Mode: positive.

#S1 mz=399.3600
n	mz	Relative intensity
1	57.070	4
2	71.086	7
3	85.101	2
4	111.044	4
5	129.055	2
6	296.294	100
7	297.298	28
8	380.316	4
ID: [M+H]+ of C23H46N2O3; probably pendecamaine, CCCCCCCCCCCCCCCC(=O)NCCC[N+](C)(C)CC(=O)[O-] or a near isomer. Likely class: Carboxylic acids and derivatives. Estimated probability 0.82. Observed at 5.1 min.
Ranked candidates for C23H46N2O3 [M+H]+: pendecamaine, CCCCCCCCCCCCCCCC(=O)NCCC[N+](C)(C)CC(=O)[O-] (0.82); not listed (0.18)
Annotated peaks: 57.070 C4H9+; 71.086 C5H11+; 296.294 C19H38NO+

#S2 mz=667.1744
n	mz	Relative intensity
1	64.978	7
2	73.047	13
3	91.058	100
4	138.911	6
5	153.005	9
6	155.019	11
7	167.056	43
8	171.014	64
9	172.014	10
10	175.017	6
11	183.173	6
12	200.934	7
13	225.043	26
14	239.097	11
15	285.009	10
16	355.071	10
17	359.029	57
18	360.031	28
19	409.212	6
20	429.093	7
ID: Reads as siloxane background ion. Estimated probability 0.95. Observed at 5.1 min.

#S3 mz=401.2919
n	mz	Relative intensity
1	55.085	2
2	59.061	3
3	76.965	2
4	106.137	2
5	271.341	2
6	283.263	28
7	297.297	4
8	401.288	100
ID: Ion formula probably C20H42NaO6+. This ion alone may not settle the call. Estimated probability 0.72. Observed at 5.1 min.
Annotated peaks: 283.263 C18H35O2+; 401.288 C20H42NaO6+ precursor

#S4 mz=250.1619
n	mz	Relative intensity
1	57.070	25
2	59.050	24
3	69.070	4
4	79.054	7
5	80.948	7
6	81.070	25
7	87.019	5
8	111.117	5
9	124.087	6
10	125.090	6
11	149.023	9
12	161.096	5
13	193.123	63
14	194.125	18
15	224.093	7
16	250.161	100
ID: Small ions: 111.117 C8H15+, 81.070 C6H9+, 79.054 C6H7+, 69.070 C5H9+, 57.070 C4H9+. No formula scored well. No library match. Observed at 5.1 min.

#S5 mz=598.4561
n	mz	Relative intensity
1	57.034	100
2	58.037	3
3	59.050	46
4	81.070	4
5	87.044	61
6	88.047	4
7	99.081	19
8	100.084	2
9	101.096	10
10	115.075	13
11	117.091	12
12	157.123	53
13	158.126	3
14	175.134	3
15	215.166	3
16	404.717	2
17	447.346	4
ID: Ion formula probably C30H64NO10+. Estimated probability 0.58. Observed at 5.2 min.
Ranked candidates for C30H60O10 [M+NH4]+: C=CCOCC(C)OCC(C)OCC(C)OCC(C)OCC(C)OCC(C)OCC(C)OCC(C)OCC(C)O (in silico) (0.11); not listed (0.89)
Annotated peaks: 57.034 C3H5O+; 59.050 C3H7O+; 87.044 C4H7O2+; 99.081 C6H11O+; 101.096 C6H13O+; 115.075 C6H11O2+; 117.091 C6H13O2+; 157.123 C9H17O2+

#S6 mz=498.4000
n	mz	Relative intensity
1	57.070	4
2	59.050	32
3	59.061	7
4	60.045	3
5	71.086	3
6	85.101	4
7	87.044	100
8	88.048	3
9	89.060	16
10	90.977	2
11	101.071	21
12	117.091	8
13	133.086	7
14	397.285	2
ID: C25H56NO8+; most likely C25H52O8 as [M+NH4]+. No structure assigned. Likely class: Organooxygen compounds. This scan alone may not settle the call. Estimated probability 0.90. Observed at 5.2 min.
Ranked candidates for C25H52O8 [M+NH4]+: CCCCOCC(C)OCC(C)OCC(C)OCC(C)OCC(C)OCC(C)OCC(C)O (0.29); CCCCOC(C)COC(C)COC(C)COC(C)COC(C)COC(C)COC(C)CO (0.06); CCC(C)OCC(C)OCC(C)OCC(C)OCC(C)OCC(C)OCC(C)OCC(C)O (0.04); CC(C)COC(C)COC(C)COC(C)COC(C)COC(C)COC(C)COC(C)CO (0.03); not listed (0.58)
Annotated peaks: 57.070 C4H9+; 59.050 C3H7O+; 87.044 C4H7O2+; 89.060 C4H9O2+; 117.091 C6H13O2+; 133.086 C6H13O3+

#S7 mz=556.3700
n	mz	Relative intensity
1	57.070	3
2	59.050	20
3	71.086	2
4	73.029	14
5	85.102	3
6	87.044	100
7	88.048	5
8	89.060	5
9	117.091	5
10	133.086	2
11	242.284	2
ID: Ion formula probably C26H54NO11+. The call may need more than this one scan. Estimated probability 0.56. Observed at 5.2 min.
Ranked candidates for C26H50O11 [M+NH4]+: CCCCCCCCCC(=O)OCCOCCOCCOCCOCCOCCOCCOCC(=O)O (0.29); not listed (0.71)
Annotated peaks: 59.050 C3H7O+; 73.029 C3H5O2+; 87.044 C4H7O2+; 89.060 C4H9O2+; 117.091 C6H13O2+

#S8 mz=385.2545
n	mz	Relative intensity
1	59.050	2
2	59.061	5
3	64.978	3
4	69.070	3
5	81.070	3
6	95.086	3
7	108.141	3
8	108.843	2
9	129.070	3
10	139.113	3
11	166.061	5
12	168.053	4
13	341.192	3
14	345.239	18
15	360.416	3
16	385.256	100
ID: The ion is C19H38NaO6+. This ion alone may not settle the call. Observed at 5.4 min.

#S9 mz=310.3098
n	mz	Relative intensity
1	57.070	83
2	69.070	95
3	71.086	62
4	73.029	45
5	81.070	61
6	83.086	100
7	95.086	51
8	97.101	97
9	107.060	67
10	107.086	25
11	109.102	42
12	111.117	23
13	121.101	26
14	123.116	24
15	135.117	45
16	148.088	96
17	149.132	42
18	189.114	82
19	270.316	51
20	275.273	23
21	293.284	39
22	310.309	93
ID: Ion formula probably C20H40NO+. Estimated probability 0.88. Observed at 5.4 min.
Annotated peaks: 57.070 C4H9+; 69.070 C5H9+; 71.086 C5H11+; 81.070 C6H9+; 83.086 C6H11+; 95.086 C7H11+; 97.101 C7H13+; 107.086 C8H11+; 109.102 C8H13+; 111.117 C8H15+; 121.101 C9H13+; 123.116 C9H15+; 135.117 C10H15+; 149.132 C11H17+; 275.273 C20H35+; 293.284 C20H37O+; 310.309 C20H40NO+ precursor

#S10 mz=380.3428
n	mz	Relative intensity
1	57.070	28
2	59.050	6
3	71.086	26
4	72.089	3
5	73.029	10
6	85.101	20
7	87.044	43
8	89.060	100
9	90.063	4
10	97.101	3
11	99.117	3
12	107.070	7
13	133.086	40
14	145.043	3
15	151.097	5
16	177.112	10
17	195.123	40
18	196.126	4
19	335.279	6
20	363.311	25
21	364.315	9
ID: Small ions: 107.070 C4H11O3+, 89.060 C4H9O2+, 87.044 C4H7O2+, 85.101 C6H13+, 73.029 C3H5O2+, 71.086 C5H11+, 59.050 C3H7O+, 57.070 C4H9+. No formula scored well. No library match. Observed at 5.4 min.

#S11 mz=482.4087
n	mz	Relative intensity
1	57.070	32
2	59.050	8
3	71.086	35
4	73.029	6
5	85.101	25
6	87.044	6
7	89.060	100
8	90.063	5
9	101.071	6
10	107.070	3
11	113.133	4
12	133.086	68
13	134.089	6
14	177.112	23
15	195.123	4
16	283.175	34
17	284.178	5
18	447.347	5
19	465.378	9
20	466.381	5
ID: C25H56NO7+; most likely C25H52O7 as [M+NH4]+. No structure assigned. Likely class: Organooxygen compounds. Estimated probability 0.86. Observed at 5.4 min.
Ranked candidates for C25H52O7 [M+NH4]+: CCCCCCCCCCCCCOCCOCCOCCOCCOCCOCCO (0.28); CCCCCCCCCCCC(C)OCCOCCOCCOCCOCCOCCO (in silico) (0.06); not listed (0.66)
Annotated peaks: 57.070 C4H9+; 59.050 C3H7O+; 71.086 C5H11+; 73.029 C3H5O2+; 85.101 C6H13+; 87.044 C4H7O2+; 113.133 C8H17+; 195.123 C8H19O5+; 283.175 C12H27O7+; 465.378 C25H53O7+

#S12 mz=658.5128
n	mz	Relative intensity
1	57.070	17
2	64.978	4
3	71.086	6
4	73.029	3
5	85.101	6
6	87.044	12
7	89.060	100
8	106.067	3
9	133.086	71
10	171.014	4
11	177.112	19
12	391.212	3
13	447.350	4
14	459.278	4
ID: [M+NH4]+ of C33H68O11; a weak lead is C13-Alcohol-10-ethoxylate, CCCCCCCCCCCCCOCCOCCOCCOCCOCCOCCOCCOCCOCCOCCO or something close to it. Likely class: Organooxygen compounds. Estimated probability 0.52. Observed at 5.5 min.
Ranked candidates for C33H68O11 [M+NH4]+: C13-Alcohol-10-ethoxylate, CCCCCCCCCCCCCOCCOCCOCCOCCOCCOCCOCCOCCOCCOCCO (0.38); CC(C)CCCCCCCCCCOCCOCCOCCOCCOCCOCCOCCOCCOCCOCCO (0.04); not listed (0.58)
Annotated peaks: 57.070 C4H9+; 71.086 C5H11+; 85.101 C6H13+; 87.044 C4H7O2+; 89.060 C4H9O2+; 133.086 C6H13O3+; 171.014 C3H7O8+; 177.112 C8H17O4+; 459.278 C20H43O11+

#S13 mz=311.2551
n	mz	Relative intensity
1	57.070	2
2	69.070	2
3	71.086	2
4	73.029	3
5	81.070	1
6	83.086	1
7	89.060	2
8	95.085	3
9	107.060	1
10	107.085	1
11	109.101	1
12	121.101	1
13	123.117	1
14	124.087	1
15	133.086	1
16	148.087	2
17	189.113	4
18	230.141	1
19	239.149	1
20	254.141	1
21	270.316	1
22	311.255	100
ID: C17H36NaO3+; most likely C17H36O3 as [M+Na]+. No structure assigned. This ion alone may not settle the call. Estimated probability 0.80. Observed at 5.5 min.
Annotated peaks: 57.070 C4H9+; 69.070 C5H9+; 71.086 C5H11+; 73.029 C3H5O2+; 81.070 C6H9+; 83.086 C6H11+; 95.085 C7H11+; 107.085 C8H11+; 109.101 C8H13+; 121.101 C9H13+; 123.117 C9H15+; 311.255 C17H36NaO3+ precursor

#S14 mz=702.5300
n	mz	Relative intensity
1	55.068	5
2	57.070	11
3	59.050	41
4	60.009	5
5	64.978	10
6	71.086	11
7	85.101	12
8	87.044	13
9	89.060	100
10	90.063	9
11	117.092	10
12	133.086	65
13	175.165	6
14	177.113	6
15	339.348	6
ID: Small ions: 89.060 C4H9O2+, 87.044 C4H7O2+, 85.101 C6H13+, 71.086 C5H11+, 59.050 C3H7O+, 57.070 C4H9+. No formula scored well. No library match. Observed at 5.5 min.

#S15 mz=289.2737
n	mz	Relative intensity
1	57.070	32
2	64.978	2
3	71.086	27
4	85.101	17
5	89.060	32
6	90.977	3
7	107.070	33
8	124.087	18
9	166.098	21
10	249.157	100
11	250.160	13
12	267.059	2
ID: C17H37O3+; most likely C17H36O3 as [M+H]+. No structure assigned. Observed at 5.5 min.

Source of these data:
MS platform: Q Exactive
Run details: method: Q Exactive, Vanquish, DDA, positive mode; run type: blank
Dataset: cyclic peptide 94NPD2 - positive mode
Repository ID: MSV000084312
